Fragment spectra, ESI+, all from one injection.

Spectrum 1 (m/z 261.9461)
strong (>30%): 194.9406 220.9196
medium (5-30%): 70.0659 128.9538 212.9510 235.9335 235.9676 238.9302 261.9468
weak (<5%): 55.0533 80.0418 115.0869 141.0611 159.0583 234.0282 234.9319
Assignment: Reads as inorganic or metal-containing ion. Retention 844 s. CE 35.

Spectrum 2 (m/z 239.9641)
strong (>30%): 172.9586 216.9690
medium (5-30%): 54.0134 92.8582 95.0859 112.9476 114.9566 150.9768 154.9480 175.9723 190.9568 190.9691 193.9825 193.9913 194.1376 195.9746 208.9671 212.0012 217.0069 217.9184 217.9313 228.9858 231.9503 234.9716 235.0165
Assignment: Reads as inorganic or metal-containing ion. Retention 845 s. CE 35.

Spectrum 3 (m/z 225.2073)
strong (>30%): 96.0813 [C6H10N+] 158.0152 176.0256 208.1811 [C12H22N3+ (NH3 lost)] 225.2072 [C12H25N4+ (precursor)]
medium (5-30%): 56.9482 68.9587 70.0659 [C4H8N+] 81.0345 99.0032 113.1075 [C6H13N2+] 119.9610 127.0394 134.9992 139.1232 [C8H15N2+ (C4H10N2 lost)] 153.0097 165.1390 [C10H17N2+ (C2H8N2 lost)] 175.9925 181.0312 182.8712 198.9336 198.9717
Assignment: Ion formula probably C12H25N4+. This spectrum alone may not be enough to confirm it. The spectrum may be mixed. Retention 845 s. CE 35.
Candidates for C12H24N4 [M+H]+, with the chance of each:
17% CC1CC2NC(C)NC3NC(C)CC(N1)C23
11% 5,12-dimethyl-1,4,8,11-tetrazacyclotetradeca-4,11-diene, CC1=NCCNCCC(C)=NCCNCC1
4% CC1CC2NC(C)CC3NC(C)CC(N1)N32
68% none of these

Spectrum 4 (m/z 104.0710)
strong (>30%): 58.0660 [C3H8N+ (CH2O2 lost)] 86.0607 [C4H8NO+ (H2O lost)] 104.0711 [C4H10NO2+ (precursor)]
medium (5-30%): 57.0343 [C3H5O+ (CH5NO lost)] 60.0817 [C3H10N+ (CO2 lost)] 62.9298 67.0021 72.0451 [C3H6NO+ (CH4O lost)] 86.0336
Assignment: [M+H]+ of C4H9NO2, probably 3-aminoisobutanoic acid, CC(CN)C(=O)O. Retention 846 s. CE 35.
Candidates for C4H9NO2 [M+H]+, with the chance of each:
76% 3-aminoisobutanoic acid, CC(CN)C(=O)O
24% none of these

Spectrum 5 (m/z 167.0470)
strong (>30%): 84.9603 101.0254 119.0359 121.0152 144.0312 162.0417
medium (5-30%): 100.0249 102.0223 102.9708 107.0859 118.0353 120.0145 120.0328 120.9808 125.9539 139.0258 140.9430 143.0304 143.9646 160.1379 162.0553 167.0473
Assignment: Unknown. The spectrum may be mixed. Retention 848 s. CE 35.

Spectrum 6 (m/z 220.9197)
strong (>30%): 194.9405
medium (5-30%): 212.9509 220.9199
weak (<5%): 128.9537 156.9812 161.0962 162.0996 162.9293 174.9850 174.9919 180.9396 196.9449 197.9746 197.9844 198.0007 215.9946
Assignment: Reads as inorganic or metal-containing ion. Retention 846 s. CE 35.

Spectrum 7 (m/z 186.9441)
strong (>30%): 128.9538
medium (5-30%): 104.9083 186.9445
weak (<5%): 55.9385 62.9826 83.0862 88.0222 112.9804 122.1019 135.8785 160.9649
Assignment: Reads as inorganic or metal-containing ion. Retention 848 s. CE 35.

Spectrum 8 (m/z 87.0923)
strong (>30%): 70.0659 [C4H8N+ (NH3 lost)]
medium (5-30%): 87.0923 [C4H11N2+ (precursor)]
weak (<5%): 53.0394 58.0660
Assignment: Ion C4H11N2+, likely [M+H]+ of C4H10N2; structure open. Retention 849 s. CE 35.
Candidates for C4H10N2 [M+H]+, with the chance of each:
11% 2-methylprop-1-ene-1,1-diamine, CC(C)=C(N)N
4% 1-imino-2-methylpropan-2-amine, CC(C)(N)C=N
4% but-3-ene-1,1-diamine, C=CCC(N)N
4% 2-(methylideneamino)propan-2-amine, C=NC(C)(C)N
3% pyrrolidin-3-amine, NC1CCNC1
74% none of these

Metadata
Acquired on: Q Exactive
Study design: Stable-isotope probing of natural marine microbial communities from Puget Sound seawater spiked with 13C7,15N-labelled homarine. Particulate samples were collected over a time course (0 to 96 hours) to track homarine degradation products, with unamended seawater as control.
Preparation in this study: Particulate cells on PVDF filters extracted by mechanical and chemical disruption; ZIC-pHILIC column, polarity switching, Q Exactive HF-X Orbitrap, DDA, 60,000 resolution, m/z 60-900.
Setting: Puget Sound seawater, 8 m depth, summer
Material: marine particulate matter on filter
Method: HILIC positive mode DDA
Treatment: 13C7,15N-labelled homarine
Latitude and longitude as deposited: 48.15 N, 123.01 W
Time: 12 hours
Dose: 90 nM
Project: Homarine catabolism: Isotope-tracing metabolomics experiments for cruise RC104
